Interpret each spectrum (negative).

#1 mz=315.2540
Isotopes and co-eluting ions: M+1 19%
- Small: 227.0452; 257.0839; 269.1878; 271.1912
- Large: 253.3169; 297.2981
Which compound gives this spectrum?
Best ion formula, uncertain: C18H35O4-. Much of the strong signal is not assigned to this ion. It comes off at 97.8 min. CE 35.

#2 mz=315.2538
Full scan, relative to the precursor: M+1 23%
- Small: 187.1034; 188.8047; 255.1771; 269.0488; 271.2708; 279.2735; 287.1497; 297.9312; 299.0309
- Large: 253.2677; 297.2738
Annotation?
Best ion formula, uncertain: C18H35O4-. Much of the strong signal is not assigned to this ion. It comes off at 97.8 min. CE 35.

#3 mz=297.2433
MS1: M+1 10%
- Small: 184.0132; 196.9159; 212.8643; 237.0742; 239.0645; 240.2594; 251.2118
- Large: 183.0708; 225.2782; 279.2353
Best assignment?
Best ion formula, uncertain: C18H33O3-. It comes off at 97.9 min. CE 35.

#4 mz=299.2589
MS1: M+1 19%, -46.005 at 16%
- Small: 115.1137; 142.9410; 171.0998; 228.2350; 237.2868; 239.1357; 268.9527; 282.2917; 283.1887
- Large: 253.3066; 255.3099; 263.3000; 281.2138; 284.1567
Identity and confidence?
Best ion formula, uncertain: C18H35O3-. Much of the strong signal is not assigned to this ion. It comes off at 97.9 min. CE 35.

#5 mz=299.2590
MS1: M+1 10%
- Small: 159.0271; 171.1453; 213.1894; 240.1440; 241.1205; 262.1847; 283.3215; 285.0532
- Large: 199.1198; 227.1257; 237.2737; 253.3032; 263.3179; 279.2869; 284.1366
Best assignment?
Best ion formula, uncertain: C18H35O3-. Much of the strong signal is not assigned to this ion. It comes off at 98.0 min. CE 35.

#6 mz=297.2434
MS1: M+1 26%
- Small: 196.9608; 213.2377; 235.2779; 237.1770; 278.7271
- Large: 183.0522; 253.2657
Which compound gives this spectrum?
Best ion formula, uncertain: C18H33O3-. Much of the strong signal is not assigned to this ion. It comes off at 98.0 min. CE 35.

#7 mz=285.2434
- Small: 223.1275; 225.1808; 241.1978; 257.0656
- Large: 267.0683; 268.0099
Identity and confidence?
Best ion formula, uncertain: C17H33O3-. Much of the strong signal is not assigned to this ion. The spectrum may be mixed. It comes off at 98.1 min. CE 35.

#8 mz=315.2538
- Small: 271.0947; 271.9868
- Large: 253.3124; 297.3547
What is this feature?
Best ion formula, uncertain: C18H35O4-. Much of the strong signal is not assigned to this ion. It comes off at 98.2 min. CE 35.

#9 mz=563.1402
- Small: 311.0808; 517.4108; 545.4868; 547.3510
- Large: 269.0671 [C12H13O7-]; 431.1949
Identity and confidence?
Ion C26H27O14-, likely [M-H]- of C26H28O14; structure open. A better scan would help confirm this. (p = 0.74) The spectrum may be mixed. It comes off at 98.2 min. CE 35.
Chance of each structure for C26H28O14 [M-H]-: Apiin, O=c1cc(-c2ccc(O)cc2)oc2cc(OC3OC(CO)C(O)C(O)C3OC3OCC(O)(CO)C3O)cc(O)c12: 0.30; O=c1cc(-c2ccc(O)cc2)oc2cc(OC3OC(CO)C(OC4OCC(O)(CO)C4O)C(O)C3O)cc(O)c12: 0.05; O=c1cc(-c2ccc(OC3OC(CO)C(OC4OC(CO)C(O)C4O)C(O)C3O)cc2)oc2cc(O)cc(O)c12: 0.04; O=c1cc(-c2ccc(O)cc2)oc2cc(OC3OC(CO)C(O)C(O)C3OC3OCC(O)C(O)C3O)cc(O)c12: 0.03; lucidin 3-O-beta-primveroside, O=C1c2ccccc2C(=O)c2c1cc(OC1OC(COC3OCC(O)C(O)C3O)C(O)C(O)C1O)c(CO)c2O: 0.03; not listed: 0.55

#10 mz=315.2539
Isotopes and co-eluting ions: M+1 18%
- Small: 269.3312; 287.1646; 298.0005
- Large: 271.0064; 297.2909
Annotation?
Best ion formula, uncertain: C18H35O4-. Much of the strong signal is not assigned to this ion. It comes off at 98.3 min. CE 35.

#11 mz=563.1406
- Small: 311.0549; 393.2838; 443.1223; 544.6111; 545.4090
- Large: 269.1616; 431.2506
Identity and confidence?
The ion is C26H27O14-. A better scan would help confirm this. The spectrum may be mixed. It comes off at 98.3 min. CE 35.

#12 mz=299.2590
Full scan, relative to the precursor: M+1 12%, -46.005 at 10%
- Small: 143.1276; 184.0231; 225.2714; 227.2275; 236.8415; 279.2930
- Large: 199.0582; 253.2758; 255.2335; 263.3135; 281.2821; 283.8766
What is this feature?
Best ion formula, uncertain: C18H35O3-. Much of the strong signal is not assigned to this ion. It comes off at 98.3 min. CE 35.

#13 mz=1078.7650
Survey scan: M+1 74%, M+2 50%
- Small: 496.3059; 575.2266; 597.5731; 603.2902; 749.5916 [C45H81O8-]; 897.8550; 982.9655; 1025.5149; 1062.2247; 1071.9825
- Large: 748.5463 [C44H76O9-•]; 750.6024
What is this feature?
Tentatively the lipid PS 53:5 (C59H106NO10P, [M+CH3COO]-). A better scan would help confirm this. (p = 0.66). It comes off at 98.5 min. CE 35.

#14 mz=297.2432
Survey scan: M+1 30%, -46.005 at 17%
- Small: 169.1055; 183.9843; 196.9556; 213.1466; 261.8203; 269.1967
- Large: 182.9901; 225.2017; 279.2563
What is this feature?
Best ion formula, uncertain: C18H33O3-. Much of the strong signal is not assigned to this ion. It comes off at 98.5 min. CE 35.

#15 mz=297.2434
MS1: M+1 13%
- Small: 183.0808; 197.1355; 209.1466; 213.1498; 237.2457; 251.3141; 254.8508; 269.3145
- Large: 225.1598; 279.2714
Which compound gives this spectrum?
Best ion formula, uncertain: C18H33O3-. Much of the strong signal is not assigned to this ion. It comes off at 98.6 min. CE 35.

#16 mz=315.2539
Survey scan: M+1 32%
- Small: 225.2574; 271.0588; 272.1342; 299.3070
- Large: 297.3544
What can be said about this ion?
Best ion formula, uncertain: C18H35O4-. Much of the strong signal is not assigned to this ion. It comes off at 98.7 min. CE 35.

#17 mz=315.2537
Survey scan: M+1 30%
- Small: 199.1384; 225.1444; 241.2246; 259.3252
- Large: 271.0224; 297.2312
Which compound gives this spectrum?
Best ion formula, uncertain: C18H35O4-. Much of the strong signal is not assigned to this ion. It comes off at 98.7 min. CE 35.

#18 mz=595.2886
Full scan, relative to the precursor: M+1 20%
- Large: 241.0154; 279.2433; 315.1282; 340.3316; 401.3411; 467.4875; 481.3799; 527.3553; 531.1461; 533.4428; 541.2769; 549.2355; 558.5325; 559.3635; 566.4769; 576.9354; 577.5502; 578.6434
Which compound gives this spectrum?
Best ion formula, uncertain: C27H48O12P-. Much of the strong signal is not assigned to this ion. It comes off at 98.8 min. CE 35.

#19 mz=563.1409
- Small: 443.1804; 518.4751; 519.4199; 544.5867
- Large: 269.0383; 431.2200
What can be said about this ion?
The ion is C26H27O14-. A better scan would help confirm this. The spectrum may be mixed. It comes off at 98.8 min. CE 35.

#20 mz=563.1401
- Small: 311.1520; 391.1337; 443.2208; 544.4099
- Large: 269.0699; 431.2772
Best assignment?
The ion is C26H27O14-. A better scan would help confirm this. Much of the strong signal is not assigned to this ion. The spectrum may be mixed. It comes off at 98.8 min. CE 35.

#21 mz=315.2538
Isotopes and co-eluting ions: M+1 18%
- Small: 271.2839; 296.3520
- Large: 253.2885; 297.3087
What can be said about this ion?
Best ion formula, uncertain: C18H35O4-. Much of the strong signal is not assigned to this ion. It comes off at 99.1 min. CE 35.

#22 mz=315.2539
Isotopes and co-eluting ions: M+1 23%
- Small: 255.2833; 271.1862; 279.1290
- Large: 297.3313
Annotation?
Best ion formula, uncertain: C18H35O4-. Much of the strong signal is not assigned to this ion. It comes off at 99.1 min. CE 35.

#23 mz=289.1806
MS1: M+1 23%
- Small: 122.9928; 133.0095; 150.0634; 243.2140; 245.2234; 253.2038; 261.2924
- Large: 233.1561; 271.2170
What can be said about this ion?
Best ion formula, uncertain: C18H25O3-. It comes off at 99.1 min. CE 35.

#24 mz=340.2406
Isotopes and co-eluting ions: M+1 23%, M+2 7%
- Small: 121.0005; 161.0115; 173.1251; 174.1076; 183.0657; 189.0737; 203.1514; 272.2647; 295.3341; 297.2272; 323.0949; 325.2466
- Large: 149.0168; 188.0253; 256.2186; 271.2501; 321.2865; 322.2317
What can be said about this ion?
Formula candidates: C19H35NO2P- (31% of fragment height). If right, neutral C19H36NO2P, [M-H]-. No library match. It comes off at 99.3 min. CE 35.

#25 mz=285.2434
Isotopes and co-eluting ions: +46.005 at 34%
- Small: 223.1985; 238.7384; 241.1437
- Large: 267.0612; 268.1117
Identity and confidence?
Best ion formula, uncertain: C17H33O3-. Much of the strong signal is not assigned to this ion. It comes off at 99.4 min. CE 35.

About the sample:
Listed for the study as a whole: Petroselinum crispum, blank sample
Mass spectrometer: LTQ-FT (Thermo Fisher Scientific)
Sample metadata: organism: Petroselinum crispum; treatment: cultivation shelf grown, 34S labeled; cultivar: Paramount; tissue: root
Dataset: LC-MS analysis of parsley
